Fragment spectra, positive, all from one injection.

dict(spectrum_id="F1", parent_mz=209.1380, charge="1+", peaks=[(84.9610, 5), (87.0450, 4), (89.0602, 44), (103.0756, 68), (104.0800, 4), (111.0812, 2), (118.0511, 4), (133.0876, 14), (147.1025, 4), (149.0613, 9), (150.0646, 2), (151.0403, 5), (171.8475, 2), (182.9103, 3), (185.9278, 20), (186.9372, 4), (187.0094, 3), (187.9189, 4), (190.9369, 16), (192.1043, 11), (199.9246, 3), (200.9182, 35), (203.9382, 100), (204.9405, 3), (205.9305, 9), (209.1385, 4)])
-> Main product ions: 103.0756 C5H11O2+, 89.0602 C4H9O2+, 87.0450 C4H7O2+. The ion is C9H21O5+. Much of the strong signal is not assigned to this ion. Elutes at 0.2 min.

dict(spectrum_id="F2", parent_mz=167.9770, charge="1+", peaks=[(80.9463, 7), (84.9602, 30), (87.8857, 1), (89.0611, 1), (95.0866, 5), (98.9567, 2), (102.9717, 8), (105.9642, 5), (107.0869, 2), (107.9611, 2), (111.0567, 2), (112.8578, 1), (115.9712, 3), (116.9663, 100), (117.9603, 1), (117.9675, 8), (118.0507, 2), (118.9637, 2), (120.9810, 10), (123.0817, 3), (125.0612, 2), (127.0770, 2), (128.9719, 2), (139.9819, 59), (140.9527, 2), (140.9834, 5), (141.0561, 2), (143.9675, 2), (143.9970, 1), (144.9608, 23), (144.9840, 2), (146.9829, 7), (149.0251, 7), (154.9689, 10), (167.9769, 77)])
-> Reads as inorganic or metal-containing ion. Elutes at 0.2 min.

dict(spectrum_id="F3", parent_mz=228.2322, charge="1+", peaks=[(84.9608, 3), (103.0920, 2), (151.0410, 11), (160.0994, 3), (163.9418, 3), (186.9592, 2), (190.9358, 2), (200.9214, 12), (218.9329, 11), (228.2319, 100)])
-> Best ion formula, uncertain: C14H30NO+. This scan alone may not settle the call. Elutes at 0.3 min.

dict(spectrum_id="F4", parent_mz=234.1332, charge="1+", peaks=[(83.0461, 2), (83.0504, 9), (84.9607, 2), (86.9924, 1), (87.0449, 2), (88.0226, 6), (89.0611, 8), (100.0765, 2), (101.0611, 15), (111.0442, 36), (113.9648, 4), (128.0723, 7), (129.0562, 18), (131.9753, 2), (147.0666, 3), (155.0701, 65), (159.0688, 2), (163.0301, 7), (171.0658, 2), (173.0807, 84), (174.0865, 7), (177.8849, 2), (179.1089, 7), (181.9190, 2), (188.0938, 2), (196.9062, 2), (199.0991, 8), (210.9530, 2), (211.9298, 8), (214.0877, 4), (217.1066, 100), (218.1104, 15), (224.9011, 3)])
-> Mass differences fit NH3 to 217.1066. C10H20NO5+; most likely C10H16O5 as [M+NH4]+. No structure assigned. This scan alone may not settle the call. Elutes at 0.3 min.
Structure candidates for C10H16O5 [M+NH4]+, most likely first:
0.25 Lactone G (AA-DEG), O=C1CCCCC(=O)OCCOCCO1
0.03 1,2,7-trioxacyclotridecane-8,13-dione, O=C1CCCCC(=O)OOCCCCO1
0.72 not listed

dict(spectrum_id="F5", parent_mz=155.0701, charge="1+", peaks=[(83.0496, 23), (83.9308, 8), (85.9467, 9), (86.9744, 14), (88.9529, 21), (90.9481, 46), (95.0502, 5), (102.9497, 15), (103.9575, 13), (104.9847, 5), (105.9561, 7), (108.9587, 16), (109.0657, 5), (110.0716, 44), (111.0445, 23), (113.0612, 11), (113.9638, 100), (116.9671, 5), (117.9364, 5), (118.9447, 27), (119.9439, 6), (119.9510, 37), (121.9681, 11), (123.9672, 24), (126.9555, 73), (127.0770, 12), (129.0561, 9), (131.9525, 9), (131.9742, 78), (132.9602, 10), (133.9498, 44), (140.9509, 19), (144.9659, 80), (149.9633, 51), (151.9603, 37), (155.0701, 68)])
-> The ion is C8H11O3+. May be an in-source fragment. Much of the strong signal is not assigned to this ion. Elutes at 0.3 min.

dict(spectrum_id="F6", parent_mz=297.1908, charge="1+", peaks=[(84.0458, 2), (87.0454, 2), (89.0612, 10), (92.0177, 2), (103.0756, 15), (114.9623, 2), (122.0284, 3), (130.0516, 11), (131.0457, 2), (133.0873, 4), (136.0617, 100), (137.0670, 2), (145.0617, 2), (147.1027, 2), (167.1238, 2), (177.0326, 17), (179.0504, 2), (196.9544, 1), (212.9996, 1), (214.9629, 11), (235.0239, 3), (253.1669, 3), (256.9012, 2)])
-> The ion is C13H29O7+. This scan alone may not settle the call. Much of the strong signal is not assigned to this ion. Elutes at 0.3 min.

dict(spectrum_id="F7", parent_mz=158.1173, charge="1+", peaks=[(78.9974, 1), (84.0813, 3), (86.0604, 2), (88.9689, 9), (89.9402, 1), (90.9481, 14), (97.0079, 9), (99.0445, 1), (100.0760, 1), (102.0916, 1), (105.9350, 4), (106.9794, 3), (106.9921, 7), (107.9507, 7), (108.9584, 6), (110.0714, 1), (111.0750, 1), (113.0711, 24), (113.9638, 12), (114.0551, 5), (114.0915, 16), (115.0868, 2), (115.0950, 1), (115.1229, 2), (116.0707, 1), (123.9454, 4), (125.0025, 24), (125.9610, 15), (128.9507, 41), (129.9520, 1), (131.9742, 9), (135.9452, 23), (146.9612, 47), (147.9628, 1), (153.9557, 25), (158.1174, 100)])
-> The ion is C8H16NO2+. This scan alone may not settle the call. Much of the strong signal is not assigned to this ion. Elutes at 0.3 min.

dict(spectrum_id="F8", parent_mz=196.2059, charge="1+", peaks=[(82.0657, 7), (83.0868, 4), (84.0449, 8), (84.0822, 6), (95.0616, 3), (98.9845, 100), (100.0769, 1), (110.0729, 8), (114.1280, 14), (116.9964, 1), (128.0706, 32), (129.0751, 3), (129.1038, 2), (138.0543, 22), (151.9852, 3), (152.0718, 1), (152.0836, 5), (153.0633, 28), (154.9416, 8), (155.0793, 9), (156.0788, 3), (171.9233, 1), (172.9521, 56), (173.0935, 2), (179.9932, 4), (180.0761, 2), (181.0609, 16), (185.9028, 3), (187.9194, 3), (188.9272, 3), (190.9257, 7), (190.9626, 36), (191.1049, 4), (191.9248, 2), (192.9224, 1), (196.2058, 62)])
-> Peaks explained: 114.1280 C7H16N+, 82.0657 C5H8N+. Best ion formula, uncertain: C13H26N+. Much of the strong signal is not assigned to this ion. Elutes at 0.3 min.

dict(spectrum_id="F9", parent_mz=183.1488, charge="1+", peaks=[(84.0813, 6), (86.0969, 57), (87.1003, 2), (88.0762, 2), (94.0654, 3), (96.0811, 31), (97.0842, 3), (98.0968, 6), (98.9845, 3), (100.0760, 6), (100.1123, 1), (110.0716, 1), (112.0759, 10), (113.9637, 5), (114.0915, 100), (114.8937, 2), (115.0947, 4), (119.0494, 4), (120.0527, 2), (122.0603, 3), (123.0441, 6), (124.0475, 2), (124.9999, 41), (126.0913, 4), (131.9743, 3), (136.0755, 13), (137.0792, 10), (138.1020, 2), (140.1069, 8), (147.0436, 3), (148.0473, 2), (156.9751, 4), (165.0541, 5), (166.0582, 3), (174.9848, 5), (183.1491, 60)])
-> C10H19N2O+; most likely C10H18N2O as [M+H]+. No structure assigned. This scan alone may not settle the call. Elutes at 0.3 min.

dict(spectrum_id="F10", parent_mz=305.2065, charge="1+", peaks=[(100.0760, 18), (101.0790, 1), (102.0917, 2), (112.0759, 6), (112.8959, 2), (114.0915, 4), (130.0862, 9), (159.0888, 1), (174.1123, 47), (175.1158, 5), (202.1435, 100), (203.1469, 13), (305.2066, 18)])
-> Ranked ion formulas (unconfirmed): C14H29N2O5+ 0.74. Top candidate: [M+H]+ of C14H28N2O5. Assuming C14H29N2O5+: fragments: 202.1435 C10H20NO3+, 174.1123 C8H16NO3+, 130.0862 C6H12NO2+, 100.0760 C5H10NO+. Elutes at 0.3 min.

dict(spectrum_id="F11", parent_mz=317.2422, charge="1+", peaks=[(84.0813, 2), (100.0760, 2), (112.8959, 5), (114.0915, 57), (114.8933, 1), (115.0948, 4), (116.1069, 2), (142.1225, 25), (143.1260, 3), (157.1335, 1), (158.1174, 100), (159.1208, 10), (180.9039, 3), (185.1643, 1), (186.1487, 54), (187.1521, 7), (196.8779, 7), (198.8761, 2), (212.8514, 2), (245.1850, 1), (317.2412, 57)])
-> Ranked ion formulas (unconfirmed): C16H33N2O4+ 0.26. Elutes at 0.3 min.

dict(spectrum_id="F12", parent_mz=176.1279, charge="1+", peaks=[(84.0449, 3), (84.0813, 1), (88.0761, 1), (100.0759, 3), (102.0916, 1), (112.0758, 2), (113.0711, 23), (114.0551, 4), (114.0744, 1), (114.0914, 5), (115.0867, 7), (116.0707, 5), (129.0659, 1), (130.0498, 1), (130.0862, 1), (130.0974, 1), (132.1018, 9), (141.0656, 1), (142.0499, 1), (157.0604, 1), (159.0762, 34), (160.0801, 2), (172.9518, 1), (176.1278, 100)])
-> Peaks explained: 132.1018 C6H14NO2+, 116.0707 C5H10NO2+, 114.0914 C6H12NO+, 114.0551 C5H8NO2+, 100.0759 C5H10NO+, 84.0449 C4H6NO+. Best ion formula, uncertain: C8H18NO3+. Elutes at 0.3 min.

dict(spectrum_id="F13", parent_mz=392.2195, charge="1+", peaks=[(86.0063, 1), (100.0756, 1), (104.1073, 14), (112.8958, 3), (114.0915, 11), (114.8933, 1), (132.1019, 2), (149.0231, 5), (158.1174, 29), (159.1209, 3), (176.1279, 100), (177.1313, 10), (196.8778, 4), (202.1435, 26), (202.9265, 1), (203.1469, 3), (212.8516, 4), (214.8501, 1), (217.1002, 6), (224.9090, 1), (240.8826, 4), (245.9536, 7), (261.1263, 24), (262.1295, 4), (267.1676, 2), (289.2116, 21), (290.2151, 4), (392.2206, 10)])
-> Small ions: 104.1073 C5H14NO+. Ranked ion formulas (unconfirmed): C18H35NO6P+ 0.26. Elutes at 0.3 min.

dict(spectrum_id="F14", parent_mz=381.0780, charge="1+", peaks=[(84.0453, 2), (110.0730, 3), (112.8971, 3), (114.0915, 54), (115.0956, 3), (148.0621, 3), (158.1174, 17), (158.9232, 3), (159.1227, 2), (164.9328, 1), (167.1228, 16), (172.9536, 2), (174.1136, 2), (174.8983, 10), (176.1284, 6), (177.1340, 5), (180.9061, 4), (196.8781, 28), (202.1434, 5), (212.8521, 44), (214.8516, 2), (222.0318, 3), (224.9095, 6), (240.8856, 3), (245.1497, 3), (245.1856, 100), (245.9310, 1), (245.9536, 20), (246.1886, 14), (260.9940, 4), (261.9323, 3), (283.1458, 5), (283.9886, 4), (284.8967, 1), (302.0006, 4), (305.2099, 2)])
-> Reads as inorganic or metal-containing ion. This scan alone may not settle the call. Elutes at 0.4 min.

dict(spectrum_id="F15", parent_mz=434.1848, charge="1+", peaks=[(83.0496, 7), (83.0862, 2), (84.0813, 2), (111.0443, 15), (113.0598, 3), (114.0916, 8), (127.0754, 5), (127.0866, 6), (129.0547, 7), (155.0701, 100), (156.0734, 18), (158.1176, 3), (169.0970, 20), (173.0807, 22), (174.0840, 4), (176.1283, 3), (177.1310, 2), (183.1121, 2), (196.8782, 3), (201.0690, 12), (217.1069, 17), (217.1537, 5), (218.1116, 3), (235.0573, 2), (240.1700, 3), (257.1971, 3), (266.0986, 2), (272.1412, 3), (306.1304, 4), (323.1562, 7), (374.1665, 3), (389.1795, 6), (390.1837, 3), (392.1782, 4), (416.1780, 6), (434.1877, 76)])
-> Small ions: 83.0496 C5H7O+. Elutes at 0.4 min.

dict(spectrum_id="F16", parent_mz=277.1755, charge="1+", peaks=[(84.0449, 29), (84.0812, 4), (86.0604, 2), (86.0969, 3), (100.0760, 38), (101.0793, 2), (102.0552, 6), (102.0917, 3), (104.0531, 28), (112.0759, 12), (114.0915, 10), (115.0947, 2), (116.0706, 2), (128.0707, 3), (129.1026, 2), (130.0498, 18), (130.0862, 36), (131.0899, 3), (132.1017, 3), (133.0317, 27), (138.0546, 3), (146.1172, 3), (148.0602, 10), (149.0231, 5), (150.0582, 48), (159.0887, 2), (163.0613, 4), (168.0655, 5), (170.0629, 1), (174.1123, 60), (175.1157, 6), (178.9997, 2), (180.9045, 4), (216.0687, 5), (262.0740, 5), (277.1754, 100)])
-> C12H25N2O5+; most likely C12H24N2O5 as [M+H]+. No structure assigned. Likely class: Oxazinanes. This scan alone may not settle the call. Elutes at 0.4 min.
Structure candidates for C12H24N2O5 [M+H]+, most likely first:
0.13 [O-][N+]1(CCOCC[N+]2([O-])CCOCC2)CCOCC1 (in silico)
0.03 4-[2-(2-morpholin-4-yloxyethoxy)ethoxy]morpholine, C(CON1CCOCC1)OCCON1CCOCC1
0.84 not listed

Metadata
Organism: Homo sapiens
Mass spectrometer: Q Exactive
Study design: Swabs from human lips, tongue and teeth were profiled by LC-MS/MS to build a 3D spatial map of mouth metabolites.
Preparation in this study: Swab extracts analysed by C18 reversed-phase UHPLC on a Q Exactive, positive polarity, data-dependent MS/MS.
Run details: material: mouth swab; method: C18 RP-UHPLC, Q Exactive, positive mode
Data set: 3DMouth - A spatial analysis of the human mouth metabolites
